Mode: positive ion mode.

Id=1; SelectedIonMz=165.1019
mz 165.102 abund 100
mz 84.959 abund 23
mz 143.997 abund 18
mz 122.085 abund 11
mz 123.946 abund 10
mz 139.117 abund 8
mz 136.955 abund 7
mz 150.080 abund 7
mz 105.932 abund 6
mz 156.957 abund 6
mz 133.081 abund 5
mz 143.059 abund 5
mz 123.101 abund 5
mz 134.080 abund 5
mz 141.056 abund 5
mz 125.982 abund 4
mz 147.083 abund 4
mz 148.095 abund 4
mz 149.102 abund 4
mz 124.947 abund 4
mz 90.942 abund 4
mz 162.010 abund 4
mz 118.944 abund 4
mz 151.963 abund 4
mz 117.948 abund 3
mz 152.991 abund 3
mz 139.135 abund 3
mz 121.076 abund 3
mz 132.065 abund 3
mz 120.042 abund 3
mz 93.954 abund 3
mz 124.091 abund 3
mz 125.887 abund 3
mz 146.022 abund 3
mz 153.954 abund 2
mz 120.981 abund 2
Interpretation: Tentative composition C9H13N2O+. A better scan would help confirm this. RT 10.3 min.

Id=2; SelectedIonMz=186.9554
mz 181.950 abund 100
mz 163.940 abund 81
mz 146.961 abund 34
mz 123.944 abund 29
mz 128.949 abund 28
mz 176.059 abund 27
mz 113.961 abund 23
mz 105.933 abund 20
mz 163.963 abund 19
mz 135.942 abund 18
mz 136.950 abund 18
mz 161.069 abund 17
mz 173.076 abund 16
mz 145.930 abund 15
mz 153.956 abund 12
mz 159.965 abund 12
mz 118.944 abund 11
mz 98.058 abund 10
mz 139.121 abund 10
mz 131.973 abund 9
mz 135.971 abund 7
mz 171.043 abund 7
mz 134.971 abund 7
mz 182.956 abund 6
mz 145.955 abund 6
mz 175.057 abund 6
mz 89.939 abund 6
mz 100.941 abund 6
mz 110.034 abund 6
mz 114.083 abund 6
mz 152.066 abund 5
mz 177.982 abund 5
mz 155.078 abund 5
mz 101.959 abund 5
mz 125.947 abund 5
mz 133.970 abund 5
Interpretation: Reads as inorganic or metal-containing ion. A better scan would help confirm this. RT 10.2 min.

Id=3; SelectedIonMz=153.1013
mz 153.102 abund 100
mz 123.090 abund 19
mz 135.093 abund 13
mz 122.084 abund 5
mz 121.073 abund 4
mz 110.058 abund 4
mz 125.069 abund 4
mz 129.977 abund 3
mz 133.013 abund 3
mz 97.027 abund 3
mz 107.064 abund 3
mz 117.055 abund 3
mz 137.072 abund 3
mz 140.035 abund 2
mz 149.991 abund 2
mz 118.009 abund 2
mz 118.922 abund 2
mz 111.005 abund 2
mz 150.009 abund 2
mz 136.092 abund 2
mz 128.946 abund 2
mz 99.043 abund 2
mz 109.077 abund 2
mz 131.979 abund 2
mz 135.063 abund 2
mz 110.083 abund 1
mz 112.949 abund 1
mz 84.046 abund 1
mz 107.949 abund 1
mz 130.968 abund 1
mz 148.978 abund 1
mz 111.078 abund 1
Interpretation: Composition C8H13N2O+; not identified further. A better scan would help confirm this. RT 10.3 min.

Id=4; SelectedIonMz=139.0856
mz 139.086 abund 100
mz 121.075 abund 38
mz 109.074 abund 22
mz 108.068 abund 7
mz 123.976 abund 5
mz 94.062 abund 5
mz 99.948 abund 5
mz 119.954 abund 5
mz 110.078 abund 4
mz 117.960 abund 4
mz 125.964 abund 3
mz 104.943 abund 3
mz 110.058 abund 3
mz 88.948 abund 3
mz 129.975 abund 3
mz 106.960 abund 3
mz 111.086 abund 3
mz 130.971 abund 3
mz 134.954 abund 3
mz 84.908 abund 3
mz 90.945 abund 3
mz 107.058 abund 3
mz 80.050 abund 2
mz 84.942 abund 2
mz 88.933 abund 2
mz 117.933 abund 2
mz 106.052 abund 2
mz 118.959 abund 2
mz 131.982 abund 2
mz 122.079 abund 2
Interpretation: Tentative composition C7H11N2O+. RT 10.3 min.

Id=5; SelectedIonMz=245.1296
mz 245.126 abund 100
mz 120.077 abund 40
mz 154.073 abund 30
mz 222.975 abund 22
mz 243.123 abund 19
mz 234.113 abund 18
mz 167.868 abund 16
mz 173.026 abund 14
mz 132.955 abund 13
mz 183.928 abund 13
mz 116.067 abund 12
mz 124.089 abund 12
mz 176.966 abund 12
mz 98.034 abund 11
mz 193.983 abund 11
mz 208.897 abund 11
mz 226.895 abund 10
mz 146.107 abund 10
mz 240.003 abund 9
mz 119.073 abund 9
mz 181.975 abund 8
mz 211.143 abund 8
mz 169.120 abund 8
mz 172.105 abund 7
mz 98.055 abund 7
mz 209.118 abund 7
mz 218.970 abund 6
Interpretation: Tentative composition C14H17N2O2+. A better scan would help confirm this. Some main peaks are unassigned, so the spectrum may be mixed. RT 10.3 min.

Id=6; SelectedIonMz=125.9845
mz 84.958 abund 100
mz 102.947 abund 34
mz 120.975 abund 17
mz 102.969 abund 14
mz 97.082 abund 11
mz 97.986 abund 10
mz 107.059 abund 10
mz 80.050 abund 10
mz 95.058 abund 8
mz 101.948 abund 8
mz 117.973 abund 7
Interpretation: Reads as inorganic or metal-containing ion. A better scan would help confirm this. RT 10.3 min.

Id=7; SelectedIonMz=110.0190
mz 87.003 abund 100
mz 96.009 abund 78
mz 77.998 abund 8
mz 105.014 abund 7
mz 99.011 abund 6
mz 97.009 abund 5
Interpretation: Probably not a sample metabolite as such: magnesium adduct ion, MgC2H7O2Na+. RT 10.1 min.

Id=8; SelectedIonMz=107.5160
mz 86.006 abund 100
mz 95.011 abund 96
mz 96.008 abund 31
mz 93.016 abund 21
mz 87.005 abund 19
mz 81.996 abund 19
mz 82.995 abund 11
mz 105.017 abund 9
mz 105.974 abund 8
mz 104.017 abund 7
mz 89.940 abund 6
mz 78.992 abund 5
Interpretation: Not annotated. RT 10.2 min.

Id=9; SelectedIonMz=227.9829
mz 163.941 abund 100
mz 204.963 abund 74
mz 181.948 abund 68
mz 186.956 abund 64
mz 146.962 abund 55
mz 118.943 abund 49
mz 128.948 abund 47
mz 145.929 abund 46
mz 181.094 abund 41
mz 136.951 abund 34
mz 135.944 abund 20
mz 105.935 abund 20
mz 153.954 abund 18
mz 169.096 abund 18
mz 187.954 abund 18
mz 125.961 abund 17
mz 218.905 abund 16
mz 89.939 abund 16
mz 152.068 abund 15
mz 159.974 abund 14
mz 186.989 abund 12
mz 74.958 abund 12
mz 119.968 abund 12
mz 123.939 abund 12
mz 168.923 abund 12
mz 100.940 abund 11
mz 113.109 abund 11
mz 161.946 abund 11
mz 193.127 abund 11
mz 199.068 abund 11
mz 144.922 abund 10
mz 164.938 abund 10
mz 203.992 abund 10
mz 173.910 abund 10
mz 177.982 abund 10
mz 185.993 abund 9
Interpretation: Reads as inorganic or metal-containing ion. A better scan would help confirm this. RT 10.4 min.

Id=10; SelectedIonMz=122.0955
mz 105.069 abund 100 C8H9+
mz 122.097 abund 17 C8H12N+ precursor
mz 88.018 abund 15
mz 80.019 abund 10
mz 88.952 abund 9
mz 117.957 abund 7
mz 97.949 abund 6
mz 79.054 abund 6 C6H7+
mz 99.945 abund 5
mz 115.950 abund 5
mz 80.050 abund 5 C5H6N+
mz 113.961 abund 5
mz 115.961 abund 5
Interpretation: Composition C8H12N+; not identified further. Class: Benzene and substituted derivatives. A better scan would help confirm this. RT 10.4 min.

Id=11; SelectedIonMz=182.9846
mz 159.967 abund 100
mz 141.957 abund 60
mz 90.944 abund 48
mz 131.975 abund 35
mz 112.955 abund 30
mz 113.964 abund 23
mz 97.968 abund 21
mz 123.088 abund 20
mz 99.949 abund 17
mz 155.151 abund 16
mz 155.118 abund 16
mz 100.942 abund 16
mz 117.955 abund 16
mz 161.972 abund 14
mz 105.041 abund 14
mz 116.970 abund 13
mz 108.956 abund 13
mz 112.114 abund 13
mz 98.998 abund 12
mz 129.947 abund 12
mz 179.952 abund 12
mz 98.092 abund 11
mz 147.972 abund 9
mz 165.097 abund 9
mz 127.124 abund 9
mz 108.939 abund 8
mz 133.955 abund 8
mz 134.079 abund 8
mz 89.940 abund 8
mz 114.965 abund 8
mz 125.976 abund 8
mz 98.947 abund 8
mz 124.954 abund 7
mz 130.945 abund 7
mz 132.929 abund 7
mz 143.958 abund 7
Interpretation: Reads as inorganic or metal-containing ion. A better scan would help confirm this. RT 10.6 min.

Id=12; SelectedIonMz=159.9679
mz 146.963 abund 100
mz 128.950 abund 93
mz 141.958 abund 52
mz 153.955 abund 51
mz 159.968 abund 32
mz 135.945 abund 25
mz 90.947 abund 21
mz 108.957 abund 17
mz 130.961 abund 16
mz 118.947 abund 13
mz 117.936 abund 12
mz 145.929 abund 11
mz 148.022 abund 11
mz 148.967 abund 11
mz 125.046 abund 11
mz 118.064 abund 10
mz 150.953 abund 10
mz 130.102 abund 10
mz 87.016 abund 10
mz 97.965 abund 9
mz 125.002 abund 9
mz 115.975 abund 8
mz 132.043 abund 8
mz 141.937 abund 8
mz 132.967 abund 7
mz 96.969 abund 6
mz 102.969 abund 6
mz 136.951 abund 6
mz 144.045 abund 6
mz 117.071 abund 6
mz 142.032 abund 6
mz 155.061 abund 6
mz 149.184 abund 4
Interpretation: Reads as inorganic or metal-containing ion. A better scan would help confirm this. RT 10.7 min.

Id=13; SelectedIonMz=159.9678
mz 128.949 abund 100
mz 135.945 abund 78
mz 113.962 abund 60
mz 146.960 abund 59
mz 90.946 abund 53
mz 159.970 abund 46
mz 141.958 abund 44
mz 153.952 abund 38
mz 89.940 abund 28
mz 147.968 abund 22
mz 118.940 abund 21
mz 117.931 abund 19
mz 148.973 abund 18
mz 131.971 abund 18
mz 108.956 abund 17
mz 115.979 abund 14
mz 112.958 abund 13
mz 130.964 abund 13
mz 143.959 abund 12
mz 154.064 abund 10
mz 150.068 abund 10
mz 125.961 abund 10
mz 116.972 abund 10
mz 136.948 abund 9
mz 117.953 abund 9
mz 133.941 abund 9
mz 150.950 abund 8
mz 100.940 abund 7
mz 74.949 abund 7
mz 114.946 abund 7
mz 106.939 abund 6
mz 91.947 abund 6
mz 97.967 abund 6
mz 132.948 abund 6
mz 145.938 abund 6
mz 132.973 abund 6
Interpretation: Reads as inorganic or metal-containing ion. A better scan would help confirm this. RT 10.2 min.

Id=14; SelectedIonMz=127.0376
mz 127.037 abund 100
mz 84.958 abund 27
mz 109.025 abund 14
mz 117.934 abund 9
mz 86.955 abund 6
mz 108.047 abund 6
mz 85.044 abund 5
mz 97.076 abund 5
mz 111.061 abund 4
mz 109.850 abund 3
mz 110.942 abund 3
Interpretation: Tentative composition C6H7O3+. A better scan would help confirm this. RT 10.6 min.

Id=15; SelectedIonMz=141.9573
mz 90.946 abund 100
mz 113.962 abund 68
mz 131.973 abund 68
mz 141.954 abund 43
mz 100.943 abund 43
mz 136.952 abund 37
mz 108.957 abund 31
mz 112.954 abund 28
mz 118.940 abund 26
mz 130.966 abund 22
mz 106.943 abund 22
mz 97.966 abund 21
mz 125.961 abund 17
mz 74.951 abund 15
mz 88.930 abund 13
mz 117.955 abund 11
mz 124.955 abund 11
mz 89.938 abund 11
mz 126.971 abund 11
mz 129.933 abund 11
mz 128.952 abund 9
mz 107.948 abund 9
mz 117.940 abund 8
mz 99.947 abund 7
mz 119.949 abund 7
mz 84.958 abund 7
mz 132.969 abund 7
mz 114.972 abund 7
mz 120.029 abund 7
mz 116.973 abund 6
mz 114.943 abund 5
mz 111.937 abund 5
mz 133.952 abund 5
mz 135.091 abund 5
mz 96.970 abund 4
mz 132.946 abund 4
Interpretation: Reads as inorganic or metal-containing ion. RT 10.2 min.

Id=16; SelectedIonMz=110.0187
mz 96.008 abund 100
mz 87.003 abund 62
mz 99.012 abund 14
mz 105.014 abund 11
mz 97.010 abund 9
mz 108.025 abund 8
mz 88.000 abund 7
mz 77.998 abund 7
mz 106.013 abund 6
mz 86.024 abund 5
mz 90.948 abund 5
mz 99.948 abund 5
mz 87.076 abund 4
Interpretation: Probably not a sample metabolite as such: magnesium adduct ion, MgC2H7O2Na+. RT 10.6 min.

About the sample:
Study organism: Escherichia coli
Mass spectrometer: maXis 4G
Study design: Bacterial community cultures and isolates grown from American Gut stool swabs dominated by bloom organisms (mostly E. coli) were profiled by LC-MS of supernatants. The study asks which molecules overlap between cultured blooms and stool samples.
Extract: solid-phase extraction, methanol eluate
Medium: tryptic soy broth
Material: culture supernatant
Project: AMG Bloom Attack
Repository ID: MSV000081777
